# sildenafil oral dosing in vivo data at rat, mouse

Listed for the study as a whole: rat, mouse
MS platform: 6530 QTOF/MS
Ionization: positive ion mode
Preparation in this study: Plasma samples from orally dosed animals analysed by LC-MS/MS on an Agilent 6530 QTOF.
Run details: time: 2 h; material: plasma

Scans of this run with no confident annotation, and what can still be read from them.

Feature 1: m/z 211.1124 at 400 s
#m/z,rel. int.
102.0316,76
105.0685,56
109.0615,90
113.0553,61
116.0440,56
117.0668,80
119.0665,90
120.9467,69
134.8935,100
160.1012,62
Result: Tentative composition C15H15O+. Much of the strong signal is not assigned to this ion.

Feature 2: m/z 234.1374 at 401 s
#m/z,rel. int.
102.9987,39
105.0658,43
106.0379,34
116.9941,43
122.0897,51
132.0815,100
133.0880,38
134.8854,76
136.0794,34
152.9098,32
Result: No confident formula. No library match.

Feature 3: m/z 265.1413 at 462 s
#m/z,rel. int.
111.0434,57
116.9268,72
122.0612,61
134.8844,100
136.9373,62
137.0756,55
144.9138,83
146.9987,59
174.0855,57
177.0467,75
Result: No confident formula. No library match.

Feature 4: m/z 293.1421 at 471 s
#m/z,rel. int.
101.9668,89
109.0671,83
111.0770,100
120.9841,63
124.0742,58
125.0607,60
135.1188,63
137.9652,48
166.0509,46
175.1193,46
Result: No confident formula. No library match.

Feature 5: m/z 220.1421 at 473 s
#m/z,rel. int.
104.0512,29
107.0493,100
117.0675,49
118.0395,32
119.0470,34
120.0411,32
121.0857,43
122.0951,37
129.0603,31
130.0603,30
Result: By mass alone: 118.0395 C6H4N3+. No confident formula. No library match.

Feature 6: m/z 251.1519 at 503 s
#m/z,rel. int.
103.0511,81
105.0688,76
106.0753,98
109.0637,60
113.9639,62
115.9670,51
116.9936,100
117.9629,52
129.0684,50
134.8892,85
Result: No confident formula. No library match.

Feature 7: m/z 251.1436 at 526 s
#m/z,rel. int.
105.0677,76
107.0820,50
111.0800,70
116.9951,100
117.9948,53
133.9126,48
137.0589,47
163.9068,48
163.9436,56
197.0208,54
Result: No confident formula. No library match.

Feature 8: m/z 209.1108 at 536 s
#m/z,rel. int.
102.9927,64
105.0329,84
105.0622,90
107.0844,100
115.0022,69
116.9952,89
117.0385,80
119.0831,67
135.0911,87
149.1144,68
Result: By mass alone: 135.0911 C8H11N2+. No confident formula. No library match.

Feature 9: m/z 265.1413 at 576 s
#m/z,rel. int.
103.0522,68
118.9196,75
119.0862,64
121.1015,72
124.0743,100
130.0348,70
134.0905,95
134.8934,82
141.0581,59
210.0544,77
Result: By mass alone: 121.1015 C9H13+. No confident formula. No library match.

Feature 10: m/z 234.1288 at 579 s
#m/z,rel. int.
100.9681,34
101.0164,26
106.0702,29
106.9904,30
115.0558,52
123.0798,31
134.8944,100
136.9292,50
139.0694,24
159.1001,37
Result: No confident formula. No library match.

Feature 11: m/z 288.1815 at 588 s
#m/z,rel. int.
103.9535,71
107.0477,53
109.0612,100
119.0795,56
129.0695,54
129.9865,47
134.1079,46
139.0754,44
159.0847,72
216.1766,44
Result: Tentative composition C14H26NO5+. Much of the strong signal is not assigned to this ion.

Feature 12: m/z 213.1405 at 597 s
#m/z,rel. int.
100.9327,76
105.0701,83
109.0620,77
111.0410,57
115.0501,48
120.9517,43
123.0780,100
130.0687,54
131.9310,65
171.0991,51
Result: By mass alone: 105.0701 C8H9+. No confident formula. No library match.

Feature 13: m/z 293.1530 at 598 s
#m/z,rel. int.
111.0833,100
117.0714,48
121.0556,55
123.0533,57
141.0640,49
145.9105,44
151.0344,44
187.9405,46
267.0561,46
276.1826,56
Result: No confident formula. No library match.

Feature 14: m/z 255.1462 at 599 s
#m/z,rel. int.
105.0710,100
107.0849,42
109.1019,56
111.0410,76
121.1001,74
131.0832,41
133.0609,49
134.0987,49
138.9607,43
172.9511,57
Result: By mass alone: 109.1019 C8H13+, 107.0849 C8H11+, 105.0710 C8H9+. No confident formula. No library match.

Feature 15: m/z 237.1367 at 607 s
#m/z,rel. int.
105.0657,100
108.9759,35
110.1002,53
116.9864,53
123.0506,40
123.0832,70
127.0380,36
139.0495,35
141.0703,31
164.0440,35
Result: By mass alone: 141.0703 C11H9+, 105.0657 C3H9N2O2+. No confident formula. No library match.
